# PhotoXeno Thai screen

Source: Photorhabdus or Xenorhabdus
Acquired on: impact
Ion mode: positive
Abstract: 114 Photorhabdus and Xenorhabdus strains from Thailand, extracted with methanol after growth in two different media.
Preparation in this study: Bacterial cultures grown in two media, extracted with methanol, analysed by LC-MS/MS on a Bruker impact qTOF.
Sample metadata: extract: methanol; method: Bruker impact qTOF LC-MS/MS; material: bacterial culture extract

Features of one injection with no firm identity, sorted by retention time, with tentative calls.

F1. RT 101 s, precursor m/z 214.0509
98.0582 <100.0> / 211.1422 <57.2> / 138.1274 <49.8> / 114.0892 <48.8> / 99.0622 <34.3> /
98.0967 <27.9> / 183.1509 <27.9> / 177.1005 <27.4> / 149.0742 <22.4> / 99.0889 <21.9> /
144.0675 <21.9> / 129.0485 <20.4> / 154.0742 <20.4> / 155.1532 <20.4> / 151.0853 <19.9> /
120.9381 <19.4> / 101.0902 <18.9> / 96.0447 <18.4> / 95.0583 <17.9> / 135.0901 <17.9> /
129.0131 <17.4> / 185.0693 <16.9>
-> No annotation.

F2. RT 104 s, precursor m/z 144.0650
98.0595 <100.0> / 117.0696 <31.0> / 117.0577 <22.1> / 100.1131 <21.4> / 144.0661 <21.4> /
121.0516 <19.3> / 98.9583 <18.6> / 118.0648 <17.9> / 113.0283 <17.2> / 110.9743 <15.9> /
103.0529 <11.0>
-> Ion formula probably C6H10NO3+. Much of the strong signal is not assigned to this ion.

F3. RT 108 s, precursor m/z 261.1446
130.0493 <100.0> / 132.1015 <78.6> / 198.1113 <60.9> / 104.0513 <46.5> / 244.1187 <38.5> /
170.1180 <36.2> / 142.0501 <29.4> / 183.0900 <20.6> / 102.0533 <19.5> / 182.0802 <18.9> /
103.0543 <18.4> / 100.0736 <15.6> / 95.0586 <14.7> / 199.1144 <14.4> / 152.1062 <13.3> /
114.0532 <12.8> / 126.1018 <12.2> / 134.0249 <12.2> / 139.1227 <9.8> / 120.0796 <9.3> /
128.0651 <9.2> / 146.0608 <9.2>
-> Neutral losses: NH3 to 244.1187, C5H7NO3 to 132.1015. Small ions: 139.1227 C8H15N2+, 102.0533 C4H8NO2+.

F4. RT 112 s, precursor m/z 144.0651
98.0590 <100.0> C5H8NO+ / 115.0533 <23.4> / 117.0560 <17.5> / 99.0632 <13.1> / 117.0682 <8.8> /
128.0499 <7.8> / 120.0804 <7.2> / 116.0510 <6.5> / 107.0668 <5.7> / 141.0693 <5.5> /
100.9160 <5.1> / 113.0147 <5.1> / 119.0753 <5.1> / 102.0241 <5.0> / 96.0783 <4.8> /
104.0455 <4.8> / 118.9629 <4.8> / 97.9700 <4.2> / 104.9564 <4.0> / 101.0178 <3.8> /
142.0649 <3.8> / 105.0652 <3.6>
-> Ion formula probably C6H10NO3+. May be an in-source fragment. Estimated probability 0.81.

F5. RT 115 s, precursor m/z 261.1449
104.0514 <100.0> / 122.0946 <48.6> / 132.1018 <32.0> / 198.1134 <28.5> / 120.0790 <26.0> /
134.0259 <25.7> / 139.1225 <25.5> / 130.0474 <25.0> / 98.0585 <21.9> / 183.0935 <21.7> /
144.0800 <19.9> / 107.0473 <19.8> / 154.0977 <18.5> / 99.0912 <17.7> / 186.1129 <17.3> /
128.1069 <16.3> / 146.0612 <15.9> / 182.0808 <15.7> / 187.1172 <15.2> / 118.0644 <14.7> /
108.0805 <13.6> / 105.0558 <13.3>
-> Neutral losses: C2H5NO2 to 186.1129, C5H7NO3 to 132.1018, C6H10O5 to 99.0912. Small ions: 99.0912 C5H11N2+.

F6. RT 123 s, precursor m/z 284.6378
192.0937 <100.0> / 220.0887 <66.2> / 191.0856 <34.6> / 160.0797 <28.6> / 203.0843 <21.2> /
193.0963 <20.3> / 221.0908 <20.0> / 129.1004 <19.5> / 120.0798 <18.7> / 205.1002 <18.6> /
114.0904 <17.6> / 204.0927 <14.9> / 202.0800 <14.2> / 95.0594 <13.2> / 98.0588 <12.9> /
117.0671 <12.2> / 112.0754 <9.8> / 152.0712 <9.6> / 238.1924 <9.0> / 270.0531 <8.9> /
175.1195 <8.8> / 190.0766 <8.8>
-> Not annotated.

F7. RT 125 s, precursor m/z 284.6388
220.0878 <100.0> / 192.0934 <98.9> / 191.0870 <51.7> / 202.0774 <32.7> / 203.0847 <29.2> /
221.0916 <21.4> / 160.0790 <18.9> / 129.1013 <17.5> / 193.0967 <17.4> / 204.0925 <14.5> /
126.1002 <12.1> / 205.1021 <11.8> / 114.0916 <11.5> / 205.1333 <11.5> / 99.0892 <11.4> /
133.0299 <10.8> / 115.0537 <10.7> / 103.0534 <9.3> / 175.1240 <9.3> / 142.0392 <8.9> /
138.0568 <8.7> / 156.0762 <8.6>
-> Unassigned.

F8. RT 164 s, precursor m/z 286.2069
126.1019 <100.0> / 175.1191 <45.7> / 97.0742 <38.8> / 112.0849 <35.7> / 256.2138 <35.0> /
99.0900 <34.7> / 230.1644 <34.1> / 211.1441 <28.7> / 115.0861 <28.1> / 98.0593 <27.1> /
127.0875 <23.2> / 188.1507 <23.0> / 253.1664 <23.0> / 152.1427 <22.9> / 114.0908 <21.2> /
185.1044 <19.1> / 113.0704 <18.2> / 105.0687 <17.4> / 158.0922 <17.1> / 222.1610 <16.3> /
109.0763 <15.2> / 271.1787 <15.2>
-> Small ions: 109.0763 C6H9N2+, 99.0900 C5H11N2+.

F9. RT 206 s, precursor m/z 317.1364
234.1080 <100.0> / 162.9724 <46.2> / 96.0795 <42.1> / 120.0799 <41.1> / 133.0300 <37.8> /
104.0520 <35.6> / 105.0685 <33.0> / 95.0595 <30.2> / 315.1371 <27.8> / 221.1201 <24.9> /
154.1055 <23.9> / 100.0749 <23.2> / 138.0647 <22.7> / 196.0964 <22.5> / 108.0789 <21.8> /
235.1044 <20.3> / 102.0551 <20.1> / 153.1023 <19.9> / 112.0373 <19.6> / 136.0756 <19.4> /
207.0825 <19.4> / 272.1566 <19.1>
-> Small ions: 102.0551 C4H8NO2+.

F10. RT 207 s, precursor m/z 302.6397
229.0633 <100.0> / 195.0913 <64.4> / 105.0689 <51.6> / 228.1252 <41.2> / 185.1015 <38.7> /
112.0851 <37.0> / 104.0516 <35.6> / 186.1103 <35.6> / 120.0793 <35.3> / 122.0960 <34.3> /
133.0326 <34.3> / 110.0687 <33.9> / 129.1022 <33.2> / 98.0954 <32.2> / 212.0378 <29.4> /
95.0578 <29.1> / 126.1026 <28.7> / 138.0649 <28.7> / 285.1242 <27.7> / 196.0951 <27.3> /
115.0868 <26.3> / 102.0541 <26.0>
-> Small ions: 102.0541 C4H8NO2+, 98.0954 C6H12N+.

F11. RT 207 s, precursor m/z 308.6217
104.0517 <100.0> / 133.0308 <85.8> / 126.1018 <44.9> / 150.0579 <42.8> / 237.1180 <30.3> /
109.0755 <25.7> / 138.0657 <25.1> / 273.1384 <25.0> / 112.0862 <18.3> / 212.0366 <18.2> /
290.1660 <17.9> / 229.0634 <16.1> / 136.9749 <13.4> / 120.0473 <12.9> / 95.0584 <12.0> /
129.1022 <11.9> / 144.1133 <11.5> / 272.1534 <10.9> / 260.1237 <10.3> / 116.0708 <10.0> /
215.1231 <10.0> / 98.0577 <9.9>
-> No confident match or formula.

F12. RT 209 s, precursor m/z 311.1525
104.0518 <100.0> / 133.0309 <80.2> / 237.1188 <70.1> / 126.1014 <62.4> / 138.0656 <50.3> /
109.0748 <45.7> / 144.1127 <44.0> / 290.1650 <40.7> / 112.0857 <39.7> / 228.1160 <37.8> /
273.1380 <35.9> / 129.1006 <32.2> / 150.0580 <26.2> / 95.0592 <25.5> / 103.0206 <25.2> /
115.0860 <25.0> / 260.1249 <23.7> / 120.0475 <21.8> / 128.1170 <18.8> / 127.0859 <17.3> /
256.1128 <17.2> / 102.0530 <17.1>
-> Small ions: 115.0860 C5H11N2O+, 102.0530 C4H8NO2+.

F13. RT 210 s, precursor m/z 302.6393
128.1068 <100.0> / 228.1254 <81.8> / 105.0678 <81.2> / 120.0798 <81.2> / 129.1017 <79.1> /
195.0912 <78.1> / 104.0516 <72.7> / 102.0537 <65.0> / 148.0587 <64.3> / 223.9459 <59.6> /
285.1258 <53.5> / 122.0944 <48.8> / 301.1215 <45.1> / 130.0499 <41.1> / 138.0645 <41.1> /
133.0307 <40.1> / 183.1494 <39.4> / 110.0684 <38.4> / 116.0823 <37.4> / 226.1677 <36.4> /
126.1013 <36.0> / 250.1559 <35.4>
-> Small ions: 102.0537 C4H8NO2+.

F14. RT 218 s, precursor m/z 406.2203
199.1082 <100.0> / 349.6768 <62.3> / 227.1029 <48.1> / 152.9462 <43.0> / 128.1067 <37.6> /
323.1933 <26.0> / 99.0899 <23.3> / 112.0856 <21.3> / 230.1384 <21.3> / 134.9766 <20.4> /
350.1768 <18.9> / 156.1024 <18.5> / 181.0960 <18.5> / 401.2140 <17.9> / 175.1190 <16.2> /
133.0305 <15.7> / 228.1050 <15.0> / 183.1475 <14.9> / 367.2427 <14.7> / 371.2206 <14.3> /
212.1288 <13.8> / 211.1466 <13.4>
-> Small ions: 99.0899 C5H11N2+.

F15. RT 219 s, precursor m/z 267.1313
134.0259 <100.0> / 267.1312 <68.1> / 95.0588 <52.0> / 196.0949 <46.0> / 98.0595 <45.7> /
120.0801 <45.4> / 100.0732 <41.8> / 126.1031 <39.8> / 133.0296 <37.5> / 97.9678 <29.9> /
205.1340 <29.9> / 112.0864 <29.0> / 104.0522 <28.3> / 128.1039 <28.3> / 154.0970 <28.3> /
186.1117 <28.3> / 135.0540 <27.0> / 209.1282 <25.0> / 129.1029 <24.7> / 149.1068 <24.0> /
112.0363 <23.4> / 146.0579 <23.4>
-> Not annotated.

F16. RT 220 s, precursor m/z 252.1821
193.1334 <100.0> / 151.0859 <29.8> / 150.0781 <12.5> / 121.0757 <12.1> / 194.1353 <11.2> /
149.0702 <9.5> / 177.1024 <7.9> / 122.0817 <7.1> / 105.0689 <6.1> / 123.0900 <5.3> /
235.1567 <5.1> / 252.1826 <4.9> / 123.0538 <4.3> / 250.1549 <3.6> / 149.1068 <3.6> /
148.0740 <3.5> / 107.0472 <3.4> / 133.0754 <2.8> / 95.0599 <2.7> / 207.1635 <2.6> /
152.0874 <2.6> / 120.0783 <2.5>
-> Not annotated.

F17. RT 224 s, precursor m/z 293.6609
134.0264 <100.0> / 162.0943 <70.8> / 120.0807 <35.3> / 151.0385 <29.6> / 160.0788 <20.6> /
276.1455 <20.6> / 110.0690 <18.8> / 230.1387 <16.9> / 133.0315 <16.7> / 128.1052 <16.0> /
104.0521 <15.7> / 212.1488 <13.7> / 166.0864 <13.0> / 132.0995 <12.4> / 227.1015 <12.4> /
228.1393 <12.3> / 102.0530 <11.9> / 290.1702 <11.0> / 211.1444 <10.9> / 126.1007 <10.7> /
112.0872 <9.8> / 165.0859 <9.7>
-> No annotation.

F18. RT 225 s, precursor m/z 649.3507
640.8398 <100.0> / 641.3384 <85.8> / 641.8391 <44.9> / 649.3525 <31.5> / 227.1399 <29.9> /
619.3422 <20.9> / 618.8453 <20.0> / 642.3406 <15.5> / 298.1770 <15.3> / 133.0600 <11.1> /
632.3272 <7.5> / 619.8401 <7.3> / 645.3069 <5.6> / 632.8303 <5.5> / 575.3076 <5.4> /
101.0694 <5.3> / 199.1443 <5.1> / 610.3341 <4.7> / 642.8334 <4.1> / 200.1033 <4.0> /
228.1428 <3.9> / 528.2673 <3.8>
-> Neutral losses: CH2O to 619.3422. Small ions: 101.0694 C4H9N2O+.

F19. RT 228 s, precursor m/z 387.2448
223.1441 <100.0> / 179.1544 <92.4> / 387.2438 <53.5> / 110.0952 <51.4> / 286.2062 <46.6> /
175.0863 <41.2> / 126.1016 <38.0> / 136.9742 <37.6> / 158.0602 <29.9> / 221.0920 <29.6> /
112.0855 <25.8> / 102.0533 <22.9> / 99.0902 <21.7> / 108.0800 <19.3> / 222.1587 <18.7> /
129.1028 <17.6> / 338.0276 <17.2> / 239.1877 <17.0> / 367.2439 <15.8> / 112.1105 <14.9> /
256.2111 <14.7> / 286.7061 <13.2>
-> Small ions: 112.1105 C7H14N+, 102.0533 C4H8NO2+, 99.0902 C5H11N2+.

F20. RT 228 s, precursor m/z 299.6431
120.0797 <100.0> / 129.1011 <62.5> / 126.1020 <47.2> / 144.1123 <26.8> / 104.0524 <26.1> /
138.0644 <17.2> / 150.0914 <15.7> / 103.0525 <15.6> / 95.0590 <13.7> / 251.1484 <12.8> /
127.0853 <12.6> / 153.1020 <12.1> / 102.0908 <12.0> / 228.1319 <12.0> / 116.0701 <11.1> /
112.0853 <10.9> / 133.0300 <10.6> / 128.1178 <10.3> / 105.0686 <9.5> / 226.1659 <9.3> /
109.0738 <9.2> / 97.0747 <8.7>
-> Unassigned.

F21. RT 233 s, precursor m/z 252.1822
193.1333 <100.0> C11H17N2O+ / 128.1062 <49.9> C7H14NO+ / 164.0941 <28.8> / 163.0864 <25.4> C9H11N2O+ / 132.1012 <19.7> /
194.1368 <13.8> / 136.0625 <11.9> / 165.1015 <9.4> C9H13N2O+ / 135.0909 <8.4> C8H11N2+ / 149.0707 <8.1> C8H9N2O+ /
177.1019 <7.5> C10H13N2O+ / 121.0748 <6.5> C7H9N2+ / 165.1387 <5.7> C10H17N2+ / 150.0779 <5.3> / 191.1171 <4.6> C11H15N2O+ /
252.1816 <4.2> C12H22N5O+ precursor / 174.1132 <4.1> / 133.0754 <3.2> / 207.1594 <3.2> / 120.0795 <3.1> /
235.1542 <2.9> / 178.1096 <2.7>
-> C12H22N5O+; most likely C12H21N5O as [M+H]+. No structure assigned. A better scan would help confirm this. Estimated probability 0.86.
Ranked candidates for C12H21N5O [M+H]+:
  CC(C)C1C(=O)C(CCCNC(=N)N)=NC=C1N: 0.17
  CCC(C)c1ncc(CCCNC(=N)N)[nH]c1=O (in silico): 0.07
  Arglecin, CC(C)Cc1ncc(CCCNC(=N)N)[nH]c1=O: 0.05
  something else: 0.71

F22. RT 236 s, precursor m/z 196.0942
98.0952 <100.0> C6H12N+ / 108.0798 <59.4> C7H10N+ / 98.0591 <41.3> C5H8NO+ / 110.0948 <37.5> / 154.0722 <29.3> /
124.1104 <25.8> / 169.1331 <21.9> / 107.0471 <18.9> / 106.0659 <17.1> C7H8N+ / 99.0992 <16.6> /
181.0742 <16.5> / 155.0764 <14.1> / 134.0929 <12.9> C7H13NNa+ / 155.0599 <12.3> / 124.0401 <12.1> /
149.1096 <11.8> / 141.1371 <11.5> / 118.0637 <10.3> / 96.0816 <9.8> C6H10N+ / 96.0423 <9.2> /
100.0751 <9.0> C5H10NO+ / 109.0105 <8.3>
-> C8H15NNaO3+; most likely C8H15NO3 as [M+Na]+. No structure assigned. This ion alone may not settle the call. Estimated probability 0.87.
